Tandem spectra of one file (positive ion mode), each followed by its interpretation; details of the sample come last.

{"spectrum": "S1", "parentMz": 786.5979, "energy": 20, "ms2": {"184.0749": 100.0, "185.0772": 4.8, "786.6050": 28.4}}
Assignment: Ion formula C44H85NO8P+; adduct and structure open. Class: Glycerophospholipids. A better scan would help confirm this. Elutes at 4.8 min.

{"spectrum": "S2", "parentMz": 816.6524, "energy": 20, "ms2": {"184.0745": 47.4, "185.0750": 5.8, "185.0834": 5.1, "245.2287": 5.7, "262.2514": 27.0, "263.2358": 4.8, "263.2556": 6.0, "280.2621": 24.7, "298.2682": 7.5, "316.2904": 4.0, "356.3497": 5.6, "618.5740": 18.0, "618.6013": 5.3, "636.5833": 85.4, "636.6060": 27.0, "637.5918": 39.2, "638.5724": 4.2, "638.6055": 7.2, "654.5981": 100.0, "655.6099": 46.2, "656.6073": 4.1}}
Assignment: Losses from the precursor: C6H10O5 to 654.5981. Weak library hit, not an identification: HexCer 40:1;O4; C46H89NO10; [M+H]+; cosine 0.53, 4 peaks. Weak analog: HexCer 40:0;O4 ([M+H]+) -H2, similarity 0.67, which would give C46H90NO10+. Elutes at 4.8 min.

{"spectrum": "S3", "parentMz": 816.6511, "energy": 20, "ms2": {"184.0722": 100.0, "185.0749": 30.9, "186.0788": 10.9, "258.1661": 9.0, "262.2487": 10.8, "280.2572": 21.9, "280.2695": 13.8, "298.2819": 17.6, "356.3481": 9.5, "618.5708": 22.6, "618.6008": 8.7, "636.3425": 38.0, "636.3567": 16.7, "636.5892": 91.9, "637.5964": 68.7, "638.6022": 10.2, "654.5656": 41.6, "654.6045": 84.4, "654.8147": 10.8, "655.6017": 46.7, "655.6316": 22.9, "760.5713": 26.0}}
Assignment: Losses from the precursor: C6H10O5 to 654.6045, C6H12O6 to 636.5892. Elutes at 4.8 min.

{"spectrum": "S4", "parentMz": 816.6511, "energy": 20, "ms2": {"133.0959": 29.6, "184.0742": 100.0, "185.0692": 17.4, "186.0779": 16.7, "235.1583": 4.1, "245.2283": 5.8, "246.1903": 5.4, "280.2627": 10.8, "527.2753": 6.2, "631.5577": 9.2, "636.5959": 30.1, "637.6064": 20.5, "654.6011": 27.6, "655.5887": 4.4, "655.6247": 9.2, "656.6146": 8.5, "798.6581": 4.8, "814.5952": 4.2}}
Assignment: Losses from the precursor: C6H10O5 to 654.6011. Small ions: 133.0959 C5H13N2O2+. Elutes at 4.9 min.

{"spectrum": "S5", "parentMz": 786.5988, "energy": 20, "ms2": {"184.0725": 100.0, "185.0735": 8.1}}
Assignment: Ion formula C44H85NO8P+; adduct and structure open. Class: Glycerophospholipids. A better scan would help confirm this. Elutes at 4.9 min.

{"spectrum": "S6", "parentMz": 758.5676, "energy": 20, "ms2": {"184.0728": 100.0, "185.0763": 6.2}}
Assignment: A weak lead: PC 34:2, C42H80NO8P, [M+H]+. Elutes at 4.9 min.

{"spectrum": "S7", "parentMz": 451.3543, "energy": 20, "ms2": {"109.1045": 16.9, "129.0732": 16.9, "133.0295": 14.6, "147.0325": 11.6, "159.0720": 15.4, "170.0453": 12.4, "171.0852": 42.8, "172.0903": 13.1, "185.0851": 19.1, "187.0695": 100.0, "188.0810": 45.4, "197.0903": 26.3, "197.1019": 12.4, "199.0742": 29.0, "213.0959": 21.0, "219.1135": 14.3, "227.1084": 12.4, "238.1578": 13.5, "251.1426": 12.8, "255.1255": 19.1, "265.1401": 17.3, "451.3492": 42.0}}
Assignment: Ion formula probably C29H48NaO2+. Another ion of the same compound would help confirm this. Some main peaks are unassigned, so the spectrum may be mixed. Elutes at 4.9 min.

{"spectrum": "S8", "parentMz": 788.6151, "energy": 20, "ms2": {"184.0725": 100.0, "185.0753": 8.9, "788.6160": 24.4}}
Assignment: Likely formula C44H86NO8P ([M+H]+, ion C44H87NO8P+). Class: Glycerophospholipids. Elutes at 5.0 min.

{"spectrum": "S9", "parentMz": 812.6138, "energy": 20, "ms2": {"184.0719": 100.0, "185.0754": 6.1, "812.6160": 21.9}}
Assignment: Likely formula C46H86NO8P ([M+H]+, ion C46H87NO8P+). Class: Glycerophospholipids. Elutes at 5.0 min.

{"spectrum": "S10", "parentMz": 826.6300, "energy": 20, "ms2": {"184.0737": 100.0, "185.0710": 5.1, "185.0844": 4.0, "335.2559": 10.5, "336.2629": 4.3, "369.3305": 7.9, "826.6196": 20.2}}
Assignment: Ion formula C47H89NO8P+; adduct and structure open. Class: Glycerophospholipids. A better scan would help confirm this. Elutes at 5.0 min.

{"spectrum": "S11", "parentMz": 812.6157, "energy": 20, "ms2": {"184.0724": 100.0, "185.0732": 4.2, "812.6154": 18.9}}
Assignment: Likely formula C46H86NO8P ([M+H]+, ion C46H87NO8P+). Class: Glycerophospholipids. Elutes at 5.0 min.

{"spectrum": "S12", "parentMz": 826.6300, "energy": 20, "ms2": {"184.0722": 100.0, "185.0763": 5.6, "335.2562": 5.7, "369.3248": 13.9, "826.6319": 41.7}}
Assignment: Ion formula C47H89NO8P+; adduct and structure open. Class: Glycerophospholipids. A better scan would help confirm this. Elutes at 5.0 min.

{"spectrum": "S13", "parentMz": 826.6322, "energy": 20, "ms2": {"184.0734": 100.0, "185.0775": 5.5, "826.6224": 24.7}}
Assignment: Ion formula C47H89NO8P+; adduct and structure open. Class: Glycerophospholipids. A better scan would help confirm this. Elutes at 5.0 min.

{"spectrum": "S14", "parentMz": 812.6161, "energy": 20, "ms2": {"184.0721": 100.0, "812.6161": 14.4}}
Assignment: Likely formula C46H86NO8P ([M+H]+, ion C46H87NO8P+). Class: Glycerophospholipids. Elutes at 5.0 min.

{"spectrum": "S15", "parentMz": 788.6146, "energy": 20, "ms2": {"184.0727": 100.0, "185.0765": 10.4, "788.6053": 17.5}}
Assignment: Likely formula C44H86NO8P ([M+H]+, ion C44H87NO8P+). Class: Glycerophospholipids. Elutes at 5.0 min.

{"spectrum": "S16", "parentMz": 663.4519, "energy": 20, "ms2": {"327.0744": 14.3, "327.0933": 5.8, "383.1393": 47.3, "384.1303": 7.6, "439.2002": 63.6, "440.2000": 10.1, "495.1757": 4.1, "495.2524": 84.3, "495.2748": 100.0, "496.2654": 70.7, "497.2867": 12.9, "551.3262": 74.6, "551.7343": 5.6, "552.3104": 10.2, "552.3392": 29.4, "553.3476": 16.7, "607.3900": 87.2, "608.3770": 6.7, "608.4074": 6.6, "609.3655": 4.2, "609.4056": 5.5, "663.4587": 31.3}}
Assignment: Losses from the precursor: C4H8 to 607.3900. Ion formula C42H64O4P+; adduct and structure open. Class: Organic phosphoric acids and derivatives. Elutes at 5.1 min.

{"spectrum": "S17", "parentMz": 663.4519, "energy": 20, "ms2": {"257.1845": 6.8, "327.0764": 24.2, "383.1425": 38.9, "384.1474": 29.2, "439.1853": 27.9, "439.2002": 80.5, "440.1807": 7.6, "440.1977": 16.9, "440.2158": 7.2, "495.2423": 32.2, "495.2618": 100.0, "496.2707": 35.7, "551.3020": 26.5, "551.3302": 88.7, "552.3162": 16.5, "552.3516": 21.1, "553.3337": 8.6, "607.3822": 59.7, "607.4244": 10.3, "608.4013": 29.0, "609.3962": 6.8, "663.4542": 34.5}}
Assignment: Likely formula C42H63O4P ([M+H]+, ion C42H64O4P+). Class: Organic phosphoric acids and derivatives. Elutes at 5.1 min.
Structure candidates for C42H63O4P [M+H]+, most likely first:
Tris(2,4-di-tert-butylphenyl)phosphate, CC(C)(C)c1ccc(OP(=O)(Oc2ccc(C(C)(C)C)cc2C(C)(C)C)Oc2ccc(C(C)(C)C)cc2C(C)(C)C)c(C(C)(C)C)c1, p=0.15
tris(2,5-ditert-butylphenyl) phosphate, CC(C)(C)c1ccc(C(C)(C)C)c(OP(=O)(Oc2cc(C(C)(C)C)ccc2C(C)(C)C)Oc2cc(C(C)(C)C)ccc2C(C)(C)C)c1, p=0.03
not listed, p=0.82

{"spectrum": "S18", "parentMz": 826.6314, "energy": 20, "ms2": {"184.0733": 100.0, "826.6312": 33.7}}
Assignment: Likely formula C47H88NO8P ([M+H]+, ion C47H89NO8P+). Class: Glycerophospholipids. Elutes at 5.1 min.

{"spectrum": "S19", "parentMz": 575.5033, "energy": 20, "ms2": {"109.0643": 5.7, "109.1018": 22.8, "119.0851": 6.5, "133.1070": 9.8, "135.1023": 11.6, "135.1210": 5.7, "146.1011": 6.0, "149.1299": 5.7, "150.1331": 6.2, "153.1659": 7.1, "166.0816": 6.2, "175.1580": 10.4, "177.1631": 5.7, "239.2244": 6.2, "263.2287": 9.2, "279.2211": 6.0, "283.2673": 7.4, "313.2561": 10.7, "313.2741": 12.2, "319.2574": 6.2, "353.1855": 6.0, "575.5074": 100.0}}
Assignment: Ion formula probably C37H67O4+. A better scan would help confirm this. Elutes at 5.1 min.

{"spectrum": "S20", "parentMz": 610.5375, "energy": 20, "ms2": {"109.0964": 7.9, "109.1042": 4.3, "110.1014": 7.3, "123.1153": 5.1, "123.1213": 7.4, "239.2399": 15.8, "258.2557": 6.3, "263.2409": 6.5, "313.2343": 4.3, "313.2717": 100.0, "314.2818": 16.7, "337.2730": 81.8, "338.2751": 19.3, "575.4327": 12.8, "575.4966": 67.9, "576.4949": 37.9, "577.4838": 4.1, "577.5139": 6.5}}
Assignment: Ion formula C37H72NO5+; adduct and structure open. Class: Glycerolipids. A better scan would help confirm this. Elutes at 5.1 min.

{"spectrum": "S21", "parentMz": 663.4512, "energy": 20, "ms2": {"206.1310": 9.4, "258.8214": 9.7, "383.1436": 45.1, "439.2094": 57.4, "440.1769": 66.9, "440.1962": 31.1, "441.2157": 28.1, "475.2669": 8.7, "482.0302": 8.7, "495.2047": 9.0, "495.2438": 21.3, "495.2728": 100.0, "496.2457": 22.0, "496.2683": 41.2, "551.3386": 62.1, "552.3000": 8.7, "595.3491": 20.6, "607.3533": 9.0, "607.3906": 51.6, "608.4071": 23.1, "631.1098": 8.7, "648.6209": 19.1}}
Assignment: Losses from the precursor: C4H8 to 607.3906. Ion formula C42H64O4P+; adduct and structure open. Some main peaks are unassigned, so the spectrum may be mixed. Elutes at 5.1 min.

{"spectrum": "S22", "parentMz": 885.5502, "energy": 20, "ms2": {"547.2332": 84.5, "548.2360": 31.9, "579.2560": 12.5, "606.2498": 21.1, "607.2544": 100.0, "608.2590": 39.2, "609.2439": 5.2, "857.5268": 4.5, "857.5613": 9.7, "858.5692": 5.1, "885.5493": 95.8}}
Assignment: Likely formula C55H72N4O6 ([M+H]+, ion C55H73N4O6+). Class: Tetrapyrroles and derivatives. Elutes at 5.1 min.
Structure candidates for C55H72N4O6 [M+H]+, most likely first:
C=CC1=C(C)C2=NC1=CC1=NC(=C(CC)C1=CO)C=c1[nH]c3c(c1C)C(=O)C(C(=O)OC)C=3C1=NC(=C2)C(C)C1CCC(=O)OCC=C(C)CCCC(C)CCCC(C)CCCC(C)C, p=0.30
C=CC1=C(C)C2=NC1=CC1=NC(=CC3=NC4=C(C5=NC(=C2)C(C)C5CCC(=O)OCC=C(C)CCCC(C)CCCC(C)CCCC(C)C)C(O)(C(=O)OC)C(=O)C4=C3C)C(CC)=C1C, p=0.07
C=CC1=C2C=C3N=C(C=c4[nH]c5c(c4C)C(=O)C(C(=O)OC)C=5C4=NC(=CC(=N2)C1=CO)C(C)C4CCC(=O)OCC=C(C)CCCC(C)CCCC(C)CCCC(C)C)C(CC)=C3C, p=0.04
not listed, p=0.59

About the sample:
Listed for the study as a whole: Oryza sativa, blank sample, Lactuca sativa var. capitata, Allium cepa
Mass spectrometer: Waters Xevo G2 Q-Tof
Sample metadata: tissue: leaf, stem; growth med: soil (promix and vermiculite); organism: Valerianella locusta
Dataset: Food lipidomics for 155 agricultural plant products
